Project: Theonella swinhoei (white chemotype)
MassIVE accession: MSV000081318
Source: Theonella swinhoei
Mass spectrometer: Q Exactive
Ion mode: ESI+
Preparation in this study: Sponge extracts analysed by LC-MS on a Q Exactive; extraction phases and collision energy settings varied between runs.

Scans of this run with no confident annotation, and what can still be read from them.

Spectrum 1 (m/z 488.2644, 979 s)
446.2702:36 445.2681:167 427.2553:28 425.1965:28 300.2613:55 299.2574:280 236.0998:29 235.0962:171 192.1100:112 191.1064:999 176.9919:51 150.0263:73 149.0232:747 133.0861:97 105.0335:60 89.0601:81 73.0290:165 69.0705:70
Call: Fragments with one fitting formula: 133.0861 C6H13O3+, 89.0601 C4H9O2+, 73.0290 C3H5O2+, 69.0705 C5H9+.

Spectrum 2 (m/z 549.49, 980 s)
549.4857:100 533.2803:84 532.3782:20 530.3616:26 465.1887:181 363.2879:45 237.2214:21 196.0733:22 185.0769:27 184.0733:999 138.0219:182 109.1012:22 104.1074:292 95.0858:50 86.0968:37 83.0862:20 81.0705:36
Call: Fragments with one fitting formula: 104.1074 C5H14NO+, 95.0858 C7H11+. Often a marker: 104.1074 (choline); isomers are possible.

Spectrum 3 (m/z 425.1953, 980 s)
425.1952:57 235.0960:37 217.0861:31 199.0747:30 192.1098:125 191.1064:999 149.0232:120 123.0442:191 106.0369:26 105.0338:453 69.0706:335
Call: Fragments with one fitting formula: 123.0442 C7H7O2+, 69.0706 C5H9+.

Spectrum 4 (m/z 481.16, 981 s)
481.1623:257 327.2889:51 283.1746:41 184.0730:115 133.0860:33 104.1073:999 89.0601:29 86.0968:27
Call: Fragments with one fitting formula: 104.1073 C5H14NO+. Often a marker: 104.1073 (choline); isomers are possible.

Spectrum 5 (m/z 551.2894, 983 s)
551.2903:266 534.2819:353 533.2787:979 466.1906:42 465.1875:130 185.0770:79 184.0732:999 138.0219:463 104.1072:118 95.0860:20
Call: Fragments with one fitting formula: 104.1072 C5H14NO+.

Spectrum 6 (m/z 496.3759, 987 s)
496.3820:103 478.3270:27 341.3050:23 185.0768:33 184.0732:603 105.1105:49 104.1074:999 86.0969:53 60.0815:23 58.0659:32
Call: Fragments with one fitting formula: 104.1074 C5H14NO+, 86.0969 C5H12N+. Often a marker: 104.1074 (choline); isomers are possible.

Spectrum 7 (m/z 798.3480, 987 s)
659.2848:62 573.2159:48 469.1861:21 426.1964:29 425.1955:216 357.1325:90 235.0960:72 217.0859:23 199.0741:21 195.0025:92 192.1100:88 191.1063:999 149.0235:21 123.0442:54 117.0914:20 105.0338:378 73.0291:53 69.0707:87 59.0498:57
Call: Fragments with one fitting formula: 123.0442 C7H7O2+, 73.0291 C3H5O2+, 69.0707 C5H9+, 59.0498 C3H7O+.

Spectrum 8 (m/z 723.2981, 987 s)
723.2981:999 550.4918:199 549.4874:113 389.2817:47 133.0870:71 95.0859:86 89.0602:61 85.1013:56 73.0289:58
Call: Fragments with one fitting formula: 133.0870 C6H13O3+, 95.0859 C7H11+, 89.0602 C4H9O2+, 85.1013 C6H13+, 73.0289 C3H5O2+. Often a marker: 133.0870 (polyethylene glycol unit), 89.0602 (polyethylene glycol unit); isomers are possible.

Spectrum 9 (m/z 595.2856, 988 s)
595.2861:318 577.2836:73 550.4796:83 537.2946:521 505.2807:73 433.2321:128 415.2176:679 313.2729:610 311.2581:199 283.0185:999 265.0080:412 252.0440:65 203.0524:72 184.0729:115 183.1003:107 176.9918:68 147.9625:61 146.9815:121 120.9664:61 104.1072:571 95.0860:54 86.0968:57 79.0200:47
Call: Fragments with one fitting formula: 104.1072 C5H14NO+, 95.0860 C7H11+, 86.0968 C5H12N+. Often a marker: 104.1072 (choline); isomers are possible.

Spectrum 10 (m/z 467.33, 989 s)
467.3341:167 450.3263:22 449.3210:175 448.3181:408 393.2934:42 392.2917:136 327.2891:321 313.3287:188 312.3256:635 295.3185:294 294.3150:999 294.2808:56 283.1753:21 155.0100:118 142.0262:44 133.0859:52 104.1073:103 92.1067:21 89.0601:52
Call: Fragments with one fitting formula: 104.1073 C5H14NO+, 89.0601 C4H9O2+.

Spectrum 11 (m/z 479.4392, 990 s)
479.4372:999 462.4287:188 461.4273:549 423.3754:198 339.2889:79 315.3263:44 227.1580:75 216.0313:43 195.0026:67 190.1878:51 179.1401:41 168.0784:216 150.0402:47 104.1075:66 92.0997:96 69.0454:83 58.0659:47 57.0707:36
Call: Fragments with one fitting formula: 104.1075 C5H14NO+, 69.0454 C3H5N2+, 58.0659 C3H8N+, 57.0707 C4H9+.

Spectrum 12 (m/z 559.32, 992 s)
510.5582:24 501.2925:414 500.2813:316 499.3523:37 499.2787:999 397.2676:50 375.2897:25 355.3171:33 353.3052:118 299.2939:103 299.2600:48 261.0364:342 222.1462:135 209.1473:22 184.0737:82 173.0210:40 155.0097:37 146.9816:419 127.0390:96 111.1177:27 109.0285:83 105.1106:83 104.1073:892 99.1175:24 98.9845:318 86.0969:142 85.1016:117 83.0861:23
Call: Fragments with one fitting formula: 109.0285 C6H5O2+, 104.1073 C5H14NO+, 86.0969 C5H12N+, 85.1016 C6H13+. Often a marker: 104.1073 (choline); isomers are possible.

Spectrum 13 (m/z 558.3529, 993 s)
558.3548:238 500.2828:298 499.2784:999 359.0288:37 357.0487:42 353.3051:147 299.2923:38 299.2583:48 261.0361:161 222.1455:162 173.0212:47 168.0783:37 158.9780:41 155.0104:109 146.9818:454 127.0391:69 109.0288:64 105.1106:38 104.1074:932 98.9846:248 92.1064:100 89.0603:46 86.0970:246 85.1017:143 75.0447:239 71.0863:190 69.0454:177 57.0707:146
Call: Fragments with one fitting formula: 127.0391 C6H7O3+, 109.0288 C6H5O2+, 104.1074 C5H14NO+, 86.0970 C5H12N+, 85.1017 C6H13+, 75.0447 C3H7O2+, 71.0863 C5H11+, 69.0454 C3H5N2+, 57.0707 C4H9+. Often a marker: 104.1074 (choline), 86.0970 (leucine or isoleucine immonium); isomers are possible.

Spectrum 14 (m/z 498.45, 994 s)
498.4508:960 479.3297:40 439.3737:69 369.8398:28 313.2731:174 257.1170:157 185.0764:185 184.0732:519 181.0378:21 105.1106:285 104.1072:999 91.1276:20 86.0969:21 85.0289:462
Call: Fragments with one fitting formula: 104.1072 C5H14NO+, 85.0289 C4H5O2+. Often a marker: 104.1072 (choline); isomers are possible.

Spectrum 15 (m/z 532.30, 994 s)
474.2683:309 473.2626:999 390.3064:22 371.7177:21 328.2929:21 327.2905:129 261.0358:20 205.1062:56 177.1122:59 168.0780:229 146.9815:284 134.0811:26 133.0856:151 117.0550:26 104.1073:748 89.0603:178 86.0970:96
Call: Fragments with one fitting formula: 104.1073 C5H14NO+, 89.0603 C4H9O2+, 86.0970 C5H12N+. Often a marker: 104.1073 (choline), 89.0603 (polyethylene glycol unit); isomers are possible.
